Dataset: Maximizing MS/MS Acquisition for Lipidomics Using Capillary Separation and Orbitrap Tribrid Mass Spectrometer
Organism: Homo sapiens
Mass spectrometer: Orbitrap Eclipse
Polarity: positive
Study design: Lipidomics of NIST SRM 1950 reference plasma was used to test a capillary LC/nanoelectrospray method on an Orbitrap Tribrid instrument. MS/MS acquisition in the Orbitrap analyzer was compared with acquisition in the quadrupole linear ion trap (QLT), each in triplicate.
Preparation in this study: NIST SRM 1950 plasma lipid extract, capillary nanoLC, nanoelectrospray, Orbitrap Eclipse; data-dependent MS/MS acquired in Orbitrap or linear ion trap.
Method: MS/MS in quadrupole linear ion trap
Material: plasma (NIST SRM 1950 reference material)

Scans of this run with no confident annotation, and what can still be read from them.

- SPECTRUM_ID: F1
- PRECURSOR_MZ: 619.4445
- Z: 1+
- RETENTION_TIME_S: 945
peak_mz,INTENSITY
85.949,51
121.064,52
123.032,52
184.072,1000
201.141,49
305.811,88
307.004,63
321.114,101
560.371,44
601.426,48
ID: Tentative composition C32H64N2O7P+. Class: Glycerophospholipids.
Assigned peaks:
121.064 C8H9O+
184.072 C5H15NO4P+
560.371 C29H55NO7P+ (C3H9N lost)

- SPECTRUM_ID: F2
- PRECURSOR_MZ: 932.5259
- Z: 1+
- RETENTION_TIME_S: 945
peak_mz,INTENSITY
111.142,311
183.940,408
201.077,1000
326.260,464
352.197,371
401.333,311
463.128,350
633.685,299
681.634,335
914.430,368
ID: Formula: undetermined. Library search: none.

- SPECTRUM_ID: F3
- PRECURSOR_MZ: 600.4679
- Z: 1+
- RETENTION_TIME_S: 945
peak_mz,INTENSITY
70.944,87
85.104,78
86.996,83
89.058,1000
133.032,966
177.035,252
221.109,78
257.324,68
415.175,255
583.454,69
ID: Tentative composition C30H66NO10+. This scan alone may not settle the call. Much of the strong signal is not assigned to this ion.

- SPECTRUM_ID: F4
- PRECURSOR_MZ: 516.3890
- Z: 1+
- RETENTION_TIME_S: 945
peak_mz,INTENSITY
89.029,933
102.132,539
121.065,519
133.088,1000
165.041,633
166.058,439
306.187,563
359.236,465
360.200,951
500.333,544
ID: Tentative composition C28H54NO7+. Much of the strong signal is not assigned to this ion.

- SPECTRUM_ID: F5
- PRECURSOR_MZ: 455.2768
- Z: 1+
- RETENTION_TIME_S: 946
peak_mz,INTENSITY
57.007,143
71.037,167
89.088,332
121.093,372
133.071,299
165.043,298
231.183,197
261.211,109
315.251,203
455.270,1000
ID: Formula: undetermined. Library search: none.

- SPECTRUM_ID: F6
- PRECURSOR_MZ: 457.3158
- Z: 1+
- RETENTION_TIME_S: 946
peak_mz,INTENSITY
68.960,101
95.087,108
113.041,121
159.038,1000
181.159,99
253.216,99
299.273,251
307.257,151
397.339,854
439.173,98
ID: Tentative composition C25H45O7+. This ion alone may not settle the call.

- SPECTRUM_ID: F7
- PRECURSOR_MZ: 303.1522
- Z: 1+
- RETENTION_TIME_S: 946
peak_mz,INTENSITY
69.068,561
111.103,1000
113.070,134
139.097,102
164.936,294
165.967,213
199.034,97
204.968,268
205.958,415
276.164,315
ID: Formula: undetermined. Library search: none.

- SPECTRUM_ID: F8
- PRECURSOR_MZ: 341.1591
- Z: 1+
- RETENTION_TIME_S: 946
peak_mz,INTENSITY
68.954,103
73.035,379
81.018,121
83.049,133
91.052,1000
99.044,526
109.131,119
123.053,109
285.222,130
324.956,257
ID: Formula: undetermined. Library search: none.

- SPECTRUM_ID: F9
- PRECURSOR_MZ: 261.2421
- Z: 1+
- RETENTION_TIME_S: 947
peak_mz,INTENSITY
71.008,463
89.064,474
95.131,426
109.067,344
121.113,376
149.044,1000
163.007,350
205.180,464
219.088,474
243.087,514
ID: Mass differences fit C4H8 to 205.180. Formula: undetermined. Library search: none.

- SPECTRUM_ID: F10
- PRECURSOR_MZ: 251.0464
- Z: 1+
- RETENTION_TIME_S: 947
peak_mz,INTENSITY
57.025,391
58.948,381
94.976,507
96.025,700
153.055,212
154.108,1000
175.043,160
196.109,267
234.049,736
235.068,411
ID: Formula: undetermined. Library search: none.

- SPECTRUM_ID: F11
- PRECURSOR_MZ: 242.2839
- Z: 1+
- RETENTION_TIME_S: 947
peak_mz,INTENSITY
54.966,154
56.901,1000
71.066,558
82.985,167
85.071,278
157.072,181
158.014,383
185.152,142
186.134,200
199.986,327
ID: Tentative composition C16H36N+.

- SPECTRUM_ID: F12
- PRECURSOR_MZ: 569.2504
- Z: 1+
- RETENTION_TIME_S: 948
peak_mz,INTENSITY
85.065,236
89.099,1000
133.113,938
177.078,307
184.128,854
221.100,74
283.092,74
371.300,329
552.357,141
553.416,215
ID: Formula: undetermined. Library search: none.

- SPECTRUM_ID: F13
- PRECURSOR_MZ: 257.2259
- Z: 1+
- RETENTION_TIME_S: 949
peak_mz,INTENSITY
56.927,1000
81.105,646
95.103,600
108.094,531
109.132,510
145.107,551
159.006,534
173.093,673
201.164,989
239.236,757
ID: Formula: undetermined. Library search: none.

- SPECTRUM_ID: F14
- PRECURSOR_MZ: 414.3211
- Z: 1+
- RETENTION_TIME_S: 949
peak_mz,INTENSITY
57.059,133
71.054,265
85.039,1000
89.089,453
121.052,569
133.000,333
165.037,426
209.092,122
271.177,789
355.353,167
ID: Ion formula C23H44NO5+; adduct and structure open. This scan alone may not settle the call.

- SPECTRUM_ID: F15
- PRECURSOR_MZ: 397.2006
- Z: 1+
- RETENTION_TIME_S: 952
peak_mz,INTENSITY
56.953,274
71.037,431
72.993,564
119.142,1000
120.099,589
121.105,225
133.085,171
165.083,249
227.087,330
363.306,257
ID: Formula: undetermined. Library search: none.
